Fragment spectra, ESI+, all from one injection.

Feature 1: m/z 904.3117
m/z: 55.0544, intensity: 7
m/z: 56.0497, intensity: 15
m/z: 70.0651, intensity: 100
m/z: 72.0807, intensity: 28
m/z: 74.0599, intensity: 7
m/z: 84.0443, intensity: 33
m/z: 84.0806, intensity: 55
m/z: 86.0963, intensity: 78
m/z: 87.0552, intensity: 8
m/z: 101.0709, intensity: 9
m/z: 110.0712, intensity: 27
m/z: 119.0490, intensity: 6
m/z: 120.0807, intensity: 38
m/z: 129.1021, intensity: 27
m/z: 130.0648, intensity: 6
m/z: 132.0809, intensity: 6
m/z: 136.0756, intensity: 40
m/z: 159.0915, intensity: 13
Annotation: By mass alone: 159.0915 C10H11N2+, 132.0809 C9H10N+, 130.0648 C9H8N+, 110.0712 C5H8N3+, 101.0709 C4H9N2O+, 87.0552 C3H7N2O+, 86.0963 C5H12N+, 84.0806 C5H10N+, 84.0443 C4H6NO+, 74.0599 C3H8NO+, 72.0807 C4H10N+, 70.0651 C4H8N+, 56.0497 C3H6N+, 55.0544 C4H7+. Possible markers: 110.0712 (histidine immonium), 86.0963 (leucine or isoleucine immonium), 84.0806 (lysine or pipecolate immonium). tR 5.1 min.

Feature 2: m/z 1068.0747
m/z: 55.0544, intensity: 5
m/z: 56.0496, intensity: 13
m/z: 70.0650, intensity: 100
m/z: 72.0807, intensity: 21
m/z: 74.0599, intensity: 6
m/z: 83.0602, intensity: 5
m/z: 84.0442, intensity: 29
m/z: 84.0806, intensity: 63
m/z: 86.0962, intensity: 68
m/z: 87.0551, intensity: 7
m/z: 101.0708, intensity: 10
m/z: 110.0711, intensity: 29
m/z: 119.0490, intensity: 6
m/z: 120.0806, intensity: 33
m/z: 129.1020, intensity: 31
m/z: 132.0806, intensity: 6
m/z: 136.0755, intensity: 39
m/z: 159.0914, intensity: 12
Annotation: By mass alone: 159.0914 C10H11N2+, 132.0806 C9H10N+, 110.0711 C5H8N3+, 101.0708 C4H9N2O+, 87.0551 C3H7N2O+, 86.0962 C5H12N+, 84.0806 C5H10N+, 84.0442 C4H6NO+, 74.0599 C3H8NO+, 72.0807 C4H10N+, 70.0650 C4H8N+, 56.0496 C3H6N+, 55.0544 C4H7+. Possible markers: 110.0711 (histidine immonium), 86.0962 (leucine or isoleucine immonium), 84.0806 (lysine or pipecolate immonium). tR 5.1 min.

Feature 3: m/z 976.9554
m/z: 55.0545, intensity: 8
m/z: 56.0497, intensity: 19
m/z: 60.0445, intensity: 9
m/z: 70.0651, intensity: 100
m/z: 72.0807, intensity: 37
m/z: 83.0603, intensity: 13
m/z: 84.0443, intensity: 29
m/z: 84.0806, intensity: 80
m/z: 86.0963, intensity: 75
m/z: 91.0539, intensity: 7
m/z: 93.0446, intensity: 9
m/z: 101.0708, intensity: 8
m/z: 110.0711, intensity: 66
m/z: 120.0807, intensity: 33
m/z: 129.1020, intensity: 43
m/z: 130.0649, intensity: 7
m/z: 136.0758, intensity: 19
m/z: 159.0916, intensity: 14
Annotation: By mass alone: 159.0916 C10H11N2+, 130.0649 C9H8N+, 110.0711 C5H8N3+, 101.0708 C4H9N2O+, 93.0446 C5H5N2+, 91.0539 C7H7+, 86.0963 C5H12N+, 84.0806 C5H10N+, 84.0443 C4H6NO+, 83.0603 C4H7N2+, 72.0807 C4H10N+, 70.0651 C4H8N+, 60.0445 C2H6NO+, 56.0497 C3H6N+, 55.0545 C4H7+. Possible markers: 110.0711 (histidine immonium), 86.0963 (leucine or isoleucine immonium), 84.0806 (lysine or pipecolate immonium). tR 5.1 min.

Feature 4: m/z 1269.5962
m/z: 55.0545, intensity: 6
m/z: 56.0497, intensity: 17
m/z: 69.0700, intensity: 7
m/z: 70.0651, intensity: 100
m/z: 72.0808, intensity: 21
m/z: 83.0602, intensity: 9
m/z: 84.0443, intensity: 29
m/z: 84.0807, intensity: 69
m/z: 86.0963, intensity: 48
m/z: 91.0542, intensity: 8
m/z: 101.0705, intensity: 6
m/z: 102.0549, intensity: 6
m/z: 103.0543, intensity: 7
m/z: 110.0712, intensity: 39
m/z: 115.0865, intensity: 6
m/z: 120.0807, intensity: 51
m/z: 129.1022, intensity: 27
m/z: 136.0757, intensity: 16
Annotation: By mass alone: 115.0865 C5H11N2O+, 110.0712 C5H8N3+, 103.0543 C8H7+, 102.0549 C4H8NO2+, 101.0705 C4H9N2O+, 91.0542 C7H7+, 86.0963 C5H12N+, 84.0807 C5H10N+, 84.0443 C4H6NO+, 83.0602 C4H7N2+, 72.0808 C4H10N+, 70.0651 C4H8N+, 69.0700 C5H9+, 56.0497 C3H6N+, 55.0545 C4H7+. Possible markers: 110.0712 (histidine immonium), 86.0963 (leucine or isoleucine immonium), 84.0807 (lysine or pipecolate immonium). tR 5.1 min.

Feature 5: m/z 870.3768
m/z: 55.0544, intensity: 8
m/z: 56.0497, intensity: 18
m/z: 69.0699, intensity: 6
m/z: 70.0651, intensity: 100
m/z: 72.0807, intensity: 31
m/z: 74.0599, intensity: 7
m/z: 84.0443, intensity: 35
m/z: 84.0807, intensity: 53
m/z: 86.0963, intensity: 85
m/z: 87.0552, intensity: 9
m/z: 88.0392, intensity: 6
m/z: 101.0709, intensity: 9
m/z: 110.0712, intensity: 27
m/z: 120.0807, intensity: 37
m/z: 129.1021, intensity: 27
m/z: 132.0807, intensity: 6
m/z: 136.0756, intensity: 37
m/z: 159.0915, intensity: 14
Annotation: By mass alone: 159.0915 C10H11N2+, 132.0807 C9H10N+, 110.0712 C5H8N3+, 101.0709 C4H9N2O+, 88.0392 C3H6NO2+, 87.0552 C3H7N2O+, 86.0963 C5H12N+, 84.0807 C5H10N+, 84.0443 C4H6NO+, 74.0599 C3H8NO+, 72.0807 C4H10N+, 70.0651 C4H8N+, 69.0699 C5H9+, 56.0497 C3H6N+, 55.0544 C4H7+. Possible markers: 110.0712 (histidine immonium), 86.0963 (leucine or isoleucine immonium), 84.0807 (lysine or pipecolate immonium). tR 5.1 min.

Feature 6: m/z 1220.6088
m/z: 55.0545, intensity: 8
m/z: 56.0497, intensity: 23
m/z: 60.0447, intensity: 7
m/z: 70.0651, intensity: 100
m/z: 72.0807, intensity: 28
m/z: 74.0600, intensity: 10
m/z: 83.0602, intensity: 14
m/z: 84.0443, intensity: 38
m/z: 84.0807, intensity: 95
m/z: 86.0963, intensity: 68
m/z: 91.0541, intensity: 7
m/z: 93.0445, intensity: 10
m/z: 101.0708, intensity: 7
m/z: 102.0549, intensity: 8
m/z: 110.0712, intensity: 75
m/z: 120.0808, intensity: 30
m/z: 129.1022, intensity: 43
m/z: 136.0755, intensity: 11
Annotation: By mass alone: 110.0712 C5H8N3+, 102.0549 C4H8NO2+, 101.0708 C4H9N2O+, 93.0445 C5H5N2+, 91.0541 C7H7+, 86.0963 C5H12N+, 84.0807 C5H10N+, 84.0443 C4H6NO+, 83.0602 C4H7N2+, 74.0600 C3H8NO+, 72.0807 C4H10N+, 70.0651 C4H8N+, 60.0447 C2H6NO+, 56.0497 C3H6N+, 55.0545 C4H7+. Possible markers: 110.0712 (histidine immonium), 86.0963 (leucine or isoleucine immonium), 84.0807 (lysine or pipecolate immonium). tR 5.1 min.

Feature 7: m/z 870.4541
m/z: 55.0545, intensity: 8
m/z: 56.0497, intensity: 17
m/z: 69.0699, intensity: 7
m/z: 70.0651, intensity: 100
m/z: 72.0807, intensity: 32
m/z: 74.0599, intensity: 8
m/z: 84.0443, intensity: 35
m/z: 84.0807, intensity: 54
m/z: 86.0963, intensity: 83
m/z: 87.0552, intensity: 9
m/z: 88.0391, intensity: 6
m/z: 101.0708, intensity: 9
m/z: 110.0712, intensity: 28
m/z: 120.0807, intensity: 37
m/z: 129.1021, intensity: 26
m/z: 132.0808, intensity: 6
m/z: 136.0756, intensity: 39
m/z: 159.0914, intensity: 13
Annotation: By mass alone: 159.0914 C10H11N2+, 132.0808 C9H10N+, 110.0712 C5H8N3+, 101.0708 C4H9N2O+, 88.0391 C3H6NO2+, 87.0552 C3H7N2O+, 86.0963 C5H12N+, 84.0807 C5H10N+, 84.0443 C4H6NO+, 74.0599 C3H8NO+, 72.0807 C4H10N+, 70.0651 C4H8N+, 69.0699 C5H9+, 56.0497 C3H6N+, 55.0545 C4H7+. Possible markers: 110.0712 (histidine immonium), 86.0963 (leucine or isoleucine immonium), 84.0807 (lysine or pipecolate immonium). tR 5.1 min.

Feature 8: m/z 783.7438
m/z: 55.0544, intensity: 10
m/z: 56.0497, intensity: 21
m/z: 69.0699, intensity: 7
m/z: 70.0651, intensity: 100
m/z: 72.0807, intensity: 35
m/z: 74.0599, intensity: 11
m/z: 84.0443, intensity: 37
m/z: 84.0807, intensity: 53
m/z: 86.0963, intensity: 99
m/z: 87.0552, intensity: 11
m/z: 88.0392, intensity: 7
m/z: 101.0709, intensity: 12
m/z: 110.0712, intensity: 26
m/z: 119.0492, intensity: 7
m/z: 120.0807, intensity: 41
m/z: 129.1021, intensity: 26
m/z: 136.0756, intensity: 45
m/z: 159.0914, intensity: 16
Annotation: By mass alone: 159.0914 C10H11N2+, 110.0712 C5H8N3+, 101.0709 C4H9N2O+, 88.0392 C3H6NO2+, 87.0552 C3H7N2O+, 86.0963 C5H12N+, 84.0807 C5H10N+, 84.0443 C4H6NO+, 74.0599 C3H8NO+, 72.0807 C4H10N+, 70.0651 C4H8N+, 69.0699 C5H9+, 56.0497 C3H6N+, 55.0544 C4H7+. Possible markers: 159.0914 (tryptophan immonium), 110.0712 (histidine immonium), 86.0963 (leucine or isoleucine immonium). tR 5.1 min.

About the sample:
Species: Mus musculus
Mass spectrometer: Q Exactive
Material: liver
Extract: 70% methanol
Title: BAAT knockout mouse metabolome
MassIVE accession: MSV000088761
